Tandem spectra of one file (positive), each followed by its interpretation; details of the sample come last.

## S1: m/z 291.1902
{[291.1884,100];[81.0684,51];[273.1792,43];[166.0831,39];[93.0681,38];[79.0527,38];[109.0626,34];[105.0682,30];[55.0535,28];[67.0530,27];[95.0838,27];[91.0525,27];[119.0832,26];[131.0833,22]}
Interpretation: Mass differences fit H2O to 273.1792. Small ions: 55.0535 C4H7+. Retention 4.7 min.

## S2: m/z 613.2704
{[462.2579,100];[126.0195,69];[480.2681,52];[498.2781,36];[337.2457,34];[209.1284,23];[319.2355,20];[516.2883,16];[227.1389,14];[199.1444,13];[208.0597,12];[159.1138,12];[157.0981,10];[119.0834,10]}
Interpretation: Best ion formula, uncertain: C26H47N2O10S2+. What was isolated is the M+2 isotope of that ion. Retention 4.8 min.

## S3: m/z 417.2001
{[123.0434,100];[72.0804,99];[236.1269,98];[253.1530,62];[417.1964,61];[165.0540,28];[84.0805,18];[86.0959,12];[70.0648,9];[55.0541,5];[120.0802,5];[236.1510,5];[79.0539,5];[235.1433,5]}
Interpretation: Small ions: 123.0434 C7H7O2+, 86.0959 C5H12N+, 84.0805 C5H10N+, 72.0804 C4H10N+, 70.0648 C4H8N+, 55.0541 C4H7+. Formula candidates: C22H29N2O6+ (100% of fragment height). Retention 4.3 min.

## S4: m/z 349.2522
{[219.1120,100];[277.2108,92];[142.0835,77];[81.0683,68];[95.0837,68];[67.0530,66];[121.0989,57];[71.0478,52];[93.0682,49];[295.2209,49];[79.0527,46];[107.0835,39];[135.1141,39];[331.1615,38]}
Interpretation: Mass differences fit 3 H2O to 295.2209. Retention 4.7 min.

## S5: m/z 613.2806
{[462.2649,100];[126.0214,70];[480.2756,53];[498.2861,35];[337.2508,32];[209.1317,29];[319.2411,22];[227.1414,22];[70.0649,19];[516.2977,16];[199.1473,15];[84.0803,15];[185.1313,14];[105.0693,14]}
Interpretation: Ion formula C26H49N2O10S2+; adduct and structure open. Class: Steroids and steroid derivatives. Retention 4.3 min.
Annotated peaks: 516.2977: C26H46NO7S+ (loss of H3NO3S) | 227.1414: C16H19O+ | 199.1473: C15H19+ | 185.1313: C14H17+ | 126.0214: C2H8NO3S+ | 105.0693: C8H9+ | 84.0803: C5H10N+ | 70.0649: C4H8N+

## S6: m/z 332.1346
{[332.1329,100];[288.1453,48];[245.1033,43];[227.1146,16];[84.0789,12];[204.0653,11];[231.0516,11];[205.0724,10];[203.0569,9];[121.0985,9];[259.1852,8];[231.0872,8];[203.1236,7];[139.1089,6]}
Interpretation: Mass differences fit CO2 to 288.1453. Retention 4.5 min.

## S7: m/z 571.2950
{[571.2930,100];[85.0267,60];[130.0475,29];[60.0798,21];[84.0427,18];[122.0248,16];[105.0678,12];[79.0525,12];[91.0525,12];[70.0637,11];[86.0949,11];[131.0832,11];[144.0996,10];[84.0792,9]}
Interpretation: No confident match or formula. Retention 4.8 min.

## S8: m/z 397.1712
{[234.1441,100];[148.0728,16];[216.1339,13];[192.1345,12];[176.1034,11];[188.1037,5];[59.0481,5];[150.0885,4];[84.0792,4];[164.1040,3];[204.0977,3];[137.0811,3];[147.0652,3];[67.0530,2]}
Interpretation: Formula candidates: C17H25N4O7+ (78% of fragment height). Retention 4.8 min.

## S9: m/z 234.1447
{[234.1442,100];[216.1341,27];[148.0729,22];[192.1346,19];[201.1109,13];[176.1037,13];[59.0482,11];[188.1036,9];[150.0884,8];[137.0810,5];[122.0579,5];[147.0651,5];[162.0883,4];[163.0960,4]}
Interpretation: Mass differences fit H2O to 216.1341, C2H2O to 192.1346, C2H6O to 188.1036. Formula candidates: C9H20N3O4+ (70% of fragment height). Top candidate: [M+H]+ of C9H19N3O4. If C9H20N3O4+: peaks explained: 216.1341 C9H18N3O3+, 163.0960 C7H15O4+, 147.0651 C6H11O4+, 137.0810 C5H13O4+, 59.0482 C3H7O+. Retention 4.7 min.

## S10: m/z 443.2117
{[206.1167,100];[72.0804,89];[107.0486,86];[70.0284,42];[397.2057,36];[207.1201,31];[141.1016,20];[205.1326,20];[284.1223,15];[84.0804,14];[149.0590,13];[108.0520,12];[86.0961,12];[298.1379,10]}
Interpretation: Best ion formula, uncertain: C19H31N4O8+. Retention 4.3 min.
Annotated peaks: 397.2057: C18H29N4O6+ (loss of CH2O2) | 298.1379: C13H20N3O5+ | 284.1223: C12H18N3O5+ | 206.1167: C12H16NO2+ | 205.1326: C12H17N2O+ | 149.0590: C9H9O2+ | 141.1016: C7H13N2O+ | 107.0486: C7H7O+ | 86.0961: C5H12N+ | 84.0804: C5H10N+ | 72.0804: C4H10N+ | 70.0284: C3H4NO+

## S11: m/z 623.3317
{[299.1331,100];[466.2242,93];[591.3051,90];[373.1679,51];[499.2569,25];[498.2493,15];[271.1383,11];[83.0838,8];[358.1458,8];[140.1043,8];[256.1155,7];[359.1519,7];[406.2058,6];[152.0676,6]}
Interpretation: Mass differences fit CH4O to 591.3051. Retention 4.8 min.

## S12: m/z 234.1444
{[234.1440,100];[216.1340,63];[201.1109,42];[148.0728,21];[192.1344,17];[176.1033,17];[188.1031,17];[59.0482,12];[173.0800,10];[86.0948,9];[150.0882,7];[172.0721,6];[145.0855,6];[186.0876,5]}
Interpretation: Mass differences fit H2O to 216.1340, C2H2O to 192.1344, C2H6O to 188.1031. Small ions: 145.0855 C7H13O3+. Retention 4.8 min.

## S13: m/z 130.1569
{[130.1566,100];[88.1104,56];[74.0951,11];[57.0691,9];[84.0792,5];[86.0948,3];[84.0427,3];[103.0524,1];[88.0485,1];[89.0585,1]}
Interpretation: Mass differences fit C3H6 to 88.1104, C4H8 to 74.0951. Small ions: 57.0691 C4H9+. Retention 4.6 min.

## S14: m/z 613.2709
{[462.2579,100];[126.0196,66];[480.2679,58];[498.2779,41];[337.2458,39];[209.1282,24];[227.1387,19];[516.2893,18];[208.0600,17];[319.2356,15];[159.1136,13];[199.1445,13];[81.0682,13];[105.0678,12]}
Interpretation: Best ion formula, uncertain: C26H47N2O10S2+. What was isolated is the M+2 isotope of that ion. Retention 4.6 min.

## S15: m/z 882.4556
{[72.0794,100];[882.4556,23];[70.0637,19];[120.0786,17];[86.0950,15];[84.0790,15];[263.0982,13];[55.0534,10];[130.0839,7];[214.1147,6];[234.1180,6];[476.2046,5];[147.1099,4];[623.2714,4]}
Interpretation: Best ion formula, uncertain: C42H65N7NaO12+. Retention 4.5 min.

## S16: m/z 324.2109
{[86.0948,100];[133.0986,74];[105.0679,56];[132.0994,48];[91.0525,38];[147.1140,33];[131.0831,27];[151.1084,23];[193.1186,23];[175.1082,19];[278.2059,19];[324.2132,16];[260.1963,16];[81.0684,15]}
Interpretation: Mass differences fit CH2O2 to 278.2059. Retention 4.6 min.

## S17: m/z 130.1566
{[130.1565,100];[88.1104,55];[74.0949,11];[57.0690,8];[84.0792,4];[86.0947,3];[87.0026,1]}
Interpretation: Mass differences fit C3H6 to 88.1104, C4H8 to 74.0949. Retention 4.8 min.

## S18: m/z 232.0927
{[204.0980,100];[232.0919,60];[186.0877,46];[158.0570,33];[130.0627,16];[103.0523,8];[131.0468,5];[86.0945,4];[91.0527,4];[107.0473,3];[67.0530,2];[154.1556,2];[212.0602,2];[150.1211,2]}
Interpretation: Mass differences fit CO to 204.0980, CH2O2 to 186.0877. Retention 4.4 min.

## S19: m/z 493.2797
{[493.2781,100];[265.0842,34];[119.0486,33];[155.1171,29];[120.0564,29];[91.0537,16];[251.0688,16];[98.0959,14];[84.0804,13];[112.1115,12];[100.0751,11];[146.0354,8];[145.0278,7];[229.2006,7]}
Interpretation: Ion C28H37N4O4+, likely [M+H]+ of C28H36N4O4; structure open. Retention 4.3 min.
Ranked candidates for C28H36N4O4 [M+H]+: 0.24 O=C1C2c3cc(ccc3OC2c2ccc(O)cc2)C2CC(O)=NCCCN1CCCCNCCCN2 | 0.20 O=C1CC2NCCCNCCCCN(CCCN1)C(=O)C=Cc1ccc(O)c(c1)Oc1ccc2cc1 | 0.06 O=C1CC2NCCCNCCCCN(CCCN1)C(=O)C1c3c(cccc32)OC1c1ccc(O)cc1 | 0.03 O=C1CC2NCCCCNCCCN(CCCN1)C(=O)C1c3cc2ccc3OC1c1ccc(O)cc1 | 0.47 other
Annotated peaks: 493.2781: C28H37N4O4+ precursor | 265.0842: C17H13O3+ | 251.0688: C16H11O3+ | 229.2006: C11H25N4O+ | 155.1171: C8H15N2O+ | 146.0354: C9H6O2+• | 145.0278: C9H5O2+ | 120.0564: C8H8O+• | 119.0486: C8H7O+ | 112.1115: C7H14N+ | 100.0751: C5H10NO+ | 98.0959: C6H12N+ | 91.0537: C7H7+ | 84.0804: C5H10N+

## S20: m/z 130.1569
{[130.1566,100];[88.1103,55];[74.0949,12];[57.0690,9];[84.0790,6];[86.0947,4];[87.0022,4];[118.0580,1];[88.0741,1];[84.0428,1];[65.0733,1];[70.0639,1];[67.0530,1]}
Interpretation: Mass differences fit C3H6 to 88.1103, C4H8 to 74.0949. Retention 4.6 min.

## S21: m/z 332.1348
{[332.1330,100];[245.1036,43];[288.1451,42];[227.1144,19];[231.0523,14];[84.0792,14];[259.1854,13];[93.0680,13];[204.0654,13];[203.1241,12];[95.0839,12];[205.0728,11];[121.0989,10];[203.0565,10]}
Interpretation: Mass differences fit CO2 to 288.1451. Retention 4.6 min.

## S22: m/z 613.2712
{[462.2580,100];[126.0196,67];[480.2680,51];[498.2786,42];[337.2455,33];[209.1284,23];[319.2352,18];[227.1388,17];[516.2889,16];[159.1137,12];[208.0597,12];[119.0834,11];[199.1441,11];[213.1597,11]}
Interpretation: Best ion formula, uncertain: C26H47N2O10S2+. What was isolated is the M+2 isotope of that ion. Retention 4.7 min.

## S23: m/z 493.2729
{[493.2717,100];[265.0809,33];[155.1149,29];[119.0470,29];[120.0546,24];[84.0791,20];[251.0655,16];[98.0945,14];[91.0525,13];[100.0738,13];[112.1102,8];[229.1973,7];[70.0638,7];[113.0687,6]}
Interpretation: Small ions: 120.0546 C6H6N3+. Retention 4.5 min.

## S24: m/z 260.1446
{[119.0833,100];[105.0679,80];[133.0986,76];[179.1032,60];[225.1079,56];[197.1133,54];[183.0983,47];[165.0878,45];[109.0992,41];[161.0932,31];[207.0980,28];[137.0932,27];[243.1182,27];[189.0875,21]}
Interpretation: Mass differences fit NH3 to 243.1182, H2O + NH3 to 225.1079. Retention 4.7 min.

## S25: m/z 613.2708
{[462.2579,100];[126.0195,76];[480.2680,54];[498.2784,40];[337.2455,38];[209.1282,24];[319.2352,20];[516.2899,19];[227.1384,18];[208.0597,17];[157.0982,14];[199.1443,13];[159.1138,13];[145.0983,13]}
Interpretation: Best ion formula, uncertain: C26H47N2O10S2+. What was isolated is the M+2 isotope of that ion. Retention 4.7 min.

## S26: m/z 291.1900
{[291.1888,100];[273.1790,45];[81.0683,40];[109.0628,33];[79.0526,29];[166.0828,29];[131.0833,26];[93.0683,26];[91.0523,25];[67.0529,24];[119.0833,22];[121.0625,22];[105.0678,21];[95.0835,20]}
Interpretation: Mass differences fit H2O to 273.1790. Retention 4.7 min.

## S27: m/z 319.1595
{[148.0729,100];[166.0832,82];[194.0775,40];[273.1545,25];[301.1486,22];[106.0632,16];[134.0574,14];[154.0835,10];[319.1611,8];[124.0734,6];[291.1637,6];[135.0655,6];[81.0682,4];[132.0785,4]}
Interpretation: Mass differences fit H2O to 301.1486, CH2O2 to 273.1545. Retention 4.7 min.

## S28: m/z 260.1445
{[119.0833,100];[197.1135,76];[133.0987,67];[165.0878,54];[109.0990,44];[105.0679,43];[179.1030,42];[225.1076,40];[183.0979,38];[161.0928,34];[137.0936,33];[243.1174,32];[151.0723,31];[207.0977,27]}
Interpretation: Mass differences fit NH3 to 243.1174, H2O + NH3 to 225.1076. Retention 4.7 min.

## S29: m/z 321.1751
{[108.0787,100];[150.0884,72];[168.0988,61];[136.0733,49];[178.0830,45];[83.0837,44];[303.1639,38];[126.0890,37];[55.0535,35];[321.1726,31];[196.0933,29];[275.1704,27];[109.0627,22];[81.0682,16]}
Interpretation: Mass differences fit H2O to 303.1639. Small ions: 55.0535 C4H7+. Retention 4.9 min.

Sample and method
Source: Mus musculus
Acquired on: Q Exactive
Sample metadata: strain: C57BL/6J; method: Q Exactive; material: feces
Dataset: Hyperglycemic Gut Antibiotic Resilience
Tags: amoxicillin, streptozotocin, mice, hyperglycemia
